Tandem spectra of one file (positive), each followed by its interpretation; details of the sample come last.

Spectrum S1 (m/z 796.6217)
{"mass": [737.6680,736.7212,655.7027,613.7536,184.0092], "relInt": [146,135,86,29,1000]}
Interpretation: Tentative composition C46H87NO7P+. This scan alone may not settle the call. Some main peaks are unassigned, so the spectrum may be mixed. tR 61.8 min.

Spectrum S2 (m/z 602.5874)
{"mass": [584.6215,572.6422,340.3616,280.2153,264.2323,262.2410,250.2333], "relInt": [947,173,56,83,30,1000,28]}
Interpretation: Ion formula C40H76NO2+; adduct and structure open. This scan alone may not settle the call. Some main peaks are unassigned, so the spectrum may be mixed. tR 61.9 min.

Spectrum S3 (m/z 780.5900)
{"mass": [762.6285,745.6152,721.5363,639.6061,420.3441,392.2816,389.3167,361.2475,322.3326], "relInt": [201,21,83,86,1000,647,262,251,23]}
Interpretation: Ion formula C45H83NO7P+; adduct and structure open. This scan alone may not settle the call. tR 61.8 min.

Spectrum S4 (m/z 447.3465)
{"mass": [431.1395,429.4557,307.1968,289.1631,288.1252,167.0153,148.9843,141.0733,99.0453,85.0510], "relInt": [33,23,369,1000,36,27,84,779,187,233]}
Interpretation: Tentative composition C28H47O4+. This scan alone may not settle the call. Some main peaks are unassigned, so the spectrum may be mixed. tR 62.4 min.

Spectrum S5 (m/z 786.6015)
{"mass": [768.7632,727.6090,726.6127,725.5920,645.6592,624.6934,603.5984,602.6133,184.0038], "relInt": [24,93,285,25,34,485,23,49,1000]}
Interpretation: Tentative composition C44H85NO8P+. tR 61.8 min.

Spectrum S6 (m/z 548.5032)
{"mass": [450.8425,404.7668,393.3002,347.1780,328.7850,305.1363,264.2690,217.0110,149.0599,123.1173,107.0490,102.0346,95.0851], "relInt": [130,148,143,172,135,185,465,139,893,194,1000,126,165], "ann": ["","","","","","","C18H34N+","","C9H9O2+","C9H15+","C7H7O+","C7H4N+","C7H11+"]}
Interpretation: Tentative composition C35H66NO3+. tR 61.9 min.
Candidates for C35H62O3 [M+NH4]+, with the chance of each: Irganox 1076, CCCCCCCCCCCCCCCCCCOC(=O)CCc1cc(C(C)(C)C)c(O)c(C(C)(C)C)c1 0.16 | hexacosyl 3-(4-hydroxyphenyl)propanoate, CCCCCCCCCCCCCCCCCCCCCCCCCCOC(=O)CCc1ccc(O)cc1 0.10 | 3-(4-hydroxyphenyl)propyl hexacosanoate, CCCCCCCCCCCCCCCCCCCCCCCCCC(=O)OCCCc1ccc(O)cc1 0.04 | not listed 0.70

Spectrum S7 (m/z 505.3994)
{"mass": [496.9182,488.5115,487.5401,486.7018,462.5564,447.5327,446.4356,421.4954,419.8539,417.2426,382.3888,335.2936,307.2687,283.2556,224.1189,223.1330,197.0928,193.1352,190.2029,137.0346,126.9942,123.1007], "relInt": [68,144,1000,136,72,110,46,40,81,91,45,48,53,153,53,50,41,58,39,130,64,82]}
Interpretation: Tentative composition C30H53N2O4+. This scan alone may not settle the call. Some main peaks are unassigned, so the spectrum may be mixed. tR 62.2 min.

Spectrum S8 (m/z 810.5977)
{"mass": [810.5974,751.5234,628.5394,627.5317,605.5505,467.2539,265.2529,264.2687,184.0735,146.9819,124.9998], "relInt": [80,198,21,716,479,52,26,97,1000,877,30], "ann": ["C44H86NNaO8P+ (precursor)","C41H77NaO8P+ loss of C3H9N","","C39H72NaO4+ loss of C5H14NO4P","C39H73O4+","C23H41NaO6P+","","C18H34N+","","C2H5NaO4P+",""]}
Interpretation: Ion formula C44H86NNaO8P+; adduct and structure open. This scan alone may not settle the call. tR 62.4 min.

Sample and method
Source: Homo sapiens
Acquired on: LTQ Orbitrap Velos
Preparation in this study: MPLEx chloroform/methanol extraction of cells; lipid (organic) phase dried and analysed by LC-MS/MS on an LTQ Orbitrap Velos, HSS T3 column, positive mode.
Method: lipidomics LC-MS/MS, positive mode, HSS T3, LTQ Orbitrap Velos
Time: 12 h
Material: primary lung fibroblasts
Treatment: icMERS-CoV infection
Dataset: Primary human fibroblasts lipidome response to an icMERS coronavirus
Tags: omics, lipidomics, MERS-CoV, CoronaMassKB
